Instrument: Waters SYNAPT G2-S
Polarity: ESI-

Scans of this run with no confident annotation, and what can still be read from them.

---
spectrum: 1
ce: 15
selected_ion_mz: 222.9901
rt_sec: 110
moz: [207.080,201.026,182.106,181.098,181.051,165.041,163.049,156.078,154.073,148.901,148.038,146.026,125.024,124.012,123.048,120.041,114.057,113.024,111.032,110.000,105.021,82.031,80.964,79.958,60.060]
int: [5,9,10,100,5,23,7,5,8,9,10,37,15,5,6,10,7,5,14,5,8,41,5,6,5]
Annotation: No formula scored well. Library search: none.

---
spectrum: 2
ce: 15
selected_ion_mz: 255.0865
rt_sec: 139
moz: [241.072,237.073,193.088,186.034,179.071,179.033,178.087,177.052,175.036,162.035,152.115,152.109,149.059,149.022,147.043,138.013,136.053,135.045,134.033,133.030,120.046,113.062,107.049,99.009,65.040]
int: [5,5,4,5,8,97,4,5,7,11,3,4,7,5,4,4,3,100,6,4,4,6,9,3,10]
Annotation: C12H15O6-; most likely C12H16O6 as [M-H]-. No structure assigned.

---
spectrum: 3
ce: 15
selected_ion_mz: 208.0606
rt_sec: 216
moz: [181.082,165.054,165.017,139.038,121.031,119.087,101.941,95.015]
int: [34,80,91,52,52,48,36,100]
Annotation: Best ion formula, uncertain: C10H10NO4-. Some main peaks are unassigned, so the spectrum may be mixed.

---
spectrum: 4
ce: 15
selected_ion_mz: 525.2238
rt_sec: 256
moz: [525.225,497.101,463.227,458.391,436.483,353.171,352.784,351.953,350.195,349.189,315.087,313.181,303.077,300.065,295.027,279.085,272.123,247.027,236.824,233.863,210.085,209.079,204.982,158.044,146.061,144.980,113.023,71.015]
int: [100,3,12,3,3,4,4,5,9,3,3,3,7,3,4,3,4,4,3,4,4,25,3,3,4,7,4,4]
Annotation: Losses from the precursor: C6H8O6 to 349.189. Small ions: 71.015 C3H3O2-. No formula scored well. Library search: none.

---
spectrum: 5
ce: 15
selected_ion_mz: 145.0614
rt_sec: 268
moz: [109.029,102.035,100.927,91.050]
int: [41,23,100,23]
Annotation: Best ion formula, uncertain: C5H9N2O3-. Some main peaks are unassigned, so the spectrum may be mixed.

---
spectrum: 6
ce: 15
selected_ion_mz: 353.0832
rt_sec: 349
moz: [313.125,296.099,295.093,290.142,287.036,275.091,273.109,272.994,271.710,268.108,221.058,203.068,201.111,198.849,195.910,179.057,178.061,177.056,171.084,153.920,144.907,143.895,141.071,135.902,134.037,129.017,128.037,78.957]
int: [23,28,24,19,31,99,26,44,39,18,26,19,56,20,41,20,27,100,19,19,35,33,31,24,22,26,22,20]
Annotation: Small ions: 141.071 C11H9-. No formula scored well. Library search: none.

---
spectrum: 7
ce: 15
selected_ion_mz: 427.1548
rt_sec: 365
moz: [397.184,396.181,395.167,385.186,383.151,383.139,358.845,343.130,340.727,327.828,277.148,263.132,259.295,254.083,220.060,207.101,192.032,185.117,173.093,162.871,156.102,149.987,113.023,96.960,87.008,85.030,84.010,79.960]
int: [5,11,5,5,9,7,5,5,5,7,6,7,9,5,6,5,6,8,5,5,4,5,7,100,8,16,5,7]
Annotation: Small ions: 87.008 C3H3O3-, 85.030 C4H5O2-. No formula scored well. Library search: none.

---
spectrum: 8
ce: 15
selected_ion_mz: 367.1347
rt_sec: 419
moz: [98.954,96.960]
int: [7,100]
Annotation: Best ion formula, uncertain: C16H24NaO8-. Another ion of the same compound would help confirm this.

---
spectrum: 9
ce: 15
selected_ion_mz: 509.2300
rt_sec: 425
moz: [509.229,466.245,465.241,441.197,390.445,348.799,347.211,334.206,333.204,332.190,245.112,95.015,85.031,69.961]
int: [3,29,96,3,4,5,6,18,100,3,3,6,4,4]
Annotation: Losses from the precursor: CO2 to 465.241. Small ions: 95.015 C5H3O2-. No formula scored well. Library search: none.

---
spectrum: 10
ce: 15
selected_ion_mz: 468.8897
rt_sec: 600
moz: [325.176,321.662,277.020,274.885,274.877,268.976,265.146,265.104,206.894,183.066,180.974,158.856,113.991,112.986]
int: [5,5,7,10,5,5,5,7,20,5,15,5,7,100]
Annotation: Reads as inorganic or metal-containing ion.
